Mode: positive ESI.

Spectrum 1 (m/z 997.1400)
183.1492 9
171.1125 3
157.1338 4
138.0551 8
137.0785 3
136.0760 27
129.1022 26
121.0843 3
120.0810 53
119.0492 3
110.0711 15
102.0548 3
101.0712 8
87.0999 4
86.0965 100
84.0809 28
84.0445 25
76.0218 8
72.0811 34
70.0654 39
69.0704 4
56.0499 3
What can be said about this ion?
Low-mass fragments fit 138.0551 C7H8NO2+, 136.0760 C8H10NO+, 129.1022 C6H13N2O+, 120.0810 C8H10N+, 110.0711 C5H8N3+, 101.0712 C4H9N2O+, 86.0965 C5H12N+, 84.0809 C5H10N+, 84.0445 C4H6NO+, 72.0811 C4H10N+, 70.0654 C4H8N+. Commonly read as 136.0760 (tyrosine immonium), 120.0810 (phenylalanine immonium), 110.0711 (histidine immonium), though other structures fit. No formula scored well. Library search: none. RT = 308 s

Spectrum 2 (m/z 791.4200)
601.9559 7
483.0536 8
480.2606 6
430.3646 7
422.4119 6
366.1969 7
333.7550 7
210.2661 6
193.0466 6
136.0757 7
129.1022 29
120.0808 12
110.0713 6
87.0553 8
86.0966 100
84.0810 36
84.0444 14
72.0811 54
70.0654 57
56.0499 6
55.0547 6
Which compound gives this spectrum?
Low-mass fragments fit 136.0757 C8H10NO+, 129.1022 C6H13N2O+, 120.0808 C8H10N+, 110.0713 C5H8N3+, 87.0553 C3H7N2O+, 86.0966 C5H12N+, 84.0810 C5H10N+, 84.0444 C4H6NO+, 72.0811 C4H10N+, 70.0654 C4H8N+, 56.0499 C3H6N+, 55.0547 C4H7+. Commonly read as 86.0966 (leucine or isoleucine immonium), 84.0810 (lysine or pipecolate immonium), 70.0654 (proline immonium), though other structures fit. No formula scored well. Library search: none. RT = 329 s

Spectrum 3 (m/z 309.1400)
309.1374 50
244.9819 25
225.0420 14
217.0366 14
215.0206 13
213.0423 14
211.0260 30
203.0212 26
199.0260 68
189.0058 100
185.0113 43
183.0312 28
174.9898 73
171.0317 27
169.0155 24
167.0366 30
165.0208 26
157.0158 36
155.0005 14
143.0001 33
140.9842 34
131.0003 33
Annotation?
Likely nickel adduct ion: NiC13H31O2S+. RT = 435 s

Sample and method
Species: Mus musculus
Mass spectrometer: Q Exactive
Preparation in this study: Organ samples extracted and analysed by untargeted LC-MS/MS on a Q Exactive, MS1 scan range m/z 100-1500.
Run details: material: spleen; sex: female
Data set: ABX 3D Mouse Plates 22-28
